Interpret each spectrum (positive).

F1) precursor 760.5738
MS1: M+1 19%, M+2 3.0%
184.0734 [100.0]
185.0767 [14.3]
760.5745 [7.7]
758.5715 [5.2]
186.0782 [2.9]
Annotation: Likely the lipid PC 34:2 (C42H80NO8P, [M+H]+). The selected precursor is its M+2 isotope peak. Retention 4.1 min. Energy setting: 20.

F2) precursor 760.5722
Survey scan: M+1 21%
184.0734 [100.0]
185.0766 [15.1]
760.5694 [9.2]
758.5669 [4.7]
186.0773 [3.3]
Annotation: Likely the lipid PC 34:2 (C42H80NO8P, [M+H]+). The selected precursor is its M+2 isotope peak. Retention 4.2 min. Energy setting: 20.

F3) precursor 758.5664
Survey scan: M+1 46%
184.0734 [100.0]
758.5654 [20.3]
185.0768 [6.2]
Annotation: Tentatively the lipid PC 34:2 (C42H80NO8P, [M+H]+). Retention 4.1 min. Energy setting: 20.
Assigned peaks: 758.5654 C42H81NO8P+ (precursor) | 184.0734 C5H15NO4P+

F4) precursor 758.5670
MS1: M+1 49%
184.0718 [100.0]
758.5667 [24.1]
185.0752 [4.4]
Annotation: Ion formula C42H81NO8P+; adduct and structure open. Retention 4.3 min. Energy setting: 20.

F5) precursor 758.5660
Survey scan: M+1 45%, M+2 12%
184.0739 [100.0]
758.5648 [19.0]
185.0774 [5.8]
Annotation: Tentatively the lipid PC 34:2 (C42H80NO8P, [M+H]+). Retention 4.1 min. Energy setting: 20.
Assigned peaks: 758.5648 C42H81NO8P+ (precursor) | 184.0739 C5H15NO4P+

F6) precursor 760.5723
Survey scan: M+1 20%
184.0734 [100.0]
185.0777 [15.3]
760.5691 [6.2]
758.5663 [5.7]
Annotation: Tentatively the lipid PC 34:2 (C42H80NO8P, [M+H]+). The selected precursor is its M+2 isotope peak. Retention 4.2 min. Energy setting: 20.

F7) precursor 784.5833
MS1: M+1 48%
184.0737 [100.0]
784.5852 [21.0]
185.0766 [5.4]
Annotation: C44H83NO8P+; most likely C44H82NO8P as [M+H]+. No structure assigned. Likely class: Glycerophospholipids. Retention 4.2 min. Energy setting: 20.
Assigned peaks: 784.5852 C44H83NO8P+ (precursor) | 184.0737 C5H15NO4P+

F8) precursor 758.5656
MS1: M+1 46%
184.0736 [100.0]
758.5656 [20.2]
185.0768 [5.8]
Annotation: Tentatively the lipid PC 34:2 (C42H80NO8P, [M+H]+). Retention 4.2 min. Energy setting: 20.
Assigned peaks: 758.5656 C42H81NO8P+ (precursor) | 184.0736 C5H15NO4P+

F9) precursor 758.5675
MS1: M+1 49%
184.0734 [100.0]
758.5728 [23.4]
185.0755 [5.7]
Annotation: Tentatively the lipid PC 34:2 (C42H80NO8P, [M+H]+). Retention 4.2 min. Energy setting: 20.
Assigned peaks: 758.5728 C42H81NO8P+ (precursor) | 184.0734 C5H15NO4P+

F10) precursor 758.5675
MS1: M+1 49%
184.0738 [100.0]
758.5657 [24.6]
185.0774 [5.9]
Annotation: Tentatively the lipid PC 34:2 (C42H80NO8P, [M+H]+). Retention 4.2 min. Energy setting: 20.
Assigned peaks: 758.5657 C42H81NO8P+ (precursor) | 184.0738 C5H15NO4P+

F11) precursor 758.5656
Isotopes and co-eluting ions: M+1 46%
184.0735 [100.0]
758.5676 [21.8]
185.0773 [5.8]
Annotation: Tentatively the lipid PC 34:2 (C42H80NO8P, [M+H]+). Retention 4.2 min. Energy setting: 20.
Assigned peaks: 758.5676 C42H81NO8P+ (precursor) | 184.0735 C5H15NO4P+

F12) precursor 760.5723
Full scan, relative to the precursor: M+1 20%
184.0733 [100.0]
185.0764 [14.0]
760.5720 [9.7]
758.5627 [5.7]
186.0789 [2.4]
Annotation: Likely the lipid PC 34:2 (C42H80NO8P, [M+H]+). The selected precursor is its M+2 isotope peak. Retention 4.2 min. Energy setting: 20.

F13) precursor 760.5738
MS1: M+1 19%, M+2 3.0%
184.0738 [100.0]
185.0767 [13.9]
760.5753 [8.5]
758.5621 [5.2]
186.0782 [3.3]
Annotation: Likely the lipid PC 34:2 (C42H80NO8P, [M+H]+). The selected precursor is its M+2 isotope peak. Retention 4.1 min. Energy setting: 20.

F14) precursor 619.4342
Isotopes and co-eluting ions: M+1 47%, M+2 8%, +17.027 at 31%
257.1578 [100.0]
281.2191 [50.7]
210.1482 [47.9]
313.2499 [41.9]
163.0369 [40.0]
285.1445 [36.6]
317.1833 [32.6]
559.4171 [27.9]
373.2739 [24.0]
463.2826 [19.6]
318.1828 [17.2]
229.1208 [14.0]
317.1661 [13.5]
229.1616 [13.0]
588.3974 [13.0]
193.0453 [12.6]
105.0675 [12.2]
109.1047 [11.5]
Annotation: Neutral losses: C2H4O2 to 559.4171. No formula scored well. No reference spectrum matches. Retention 4.2 min. Energy setting: 20.

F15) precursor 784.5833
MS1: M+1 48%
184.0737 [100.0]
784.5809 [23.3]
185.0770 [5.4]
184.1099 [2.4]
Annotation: C44H83NO8P+; most likely C44H82NO8P as [M+H]+. No structure assigned. Likely class: Glycerophospholipids. Retention 4.2 min. Energy setting: 20.
Assigned peaks: 784.5809 C44H83NO8P+ (precursor) | 184.0737 C5H15NO4P+

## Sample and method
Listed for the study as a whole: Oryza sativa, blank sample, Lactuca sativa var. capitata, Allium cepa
Instrument: Waters Xevo G2 Q-Tof
Sample: organism: Persea americana; tissue: fruit storage parenchyma(fruit flesh)
Project: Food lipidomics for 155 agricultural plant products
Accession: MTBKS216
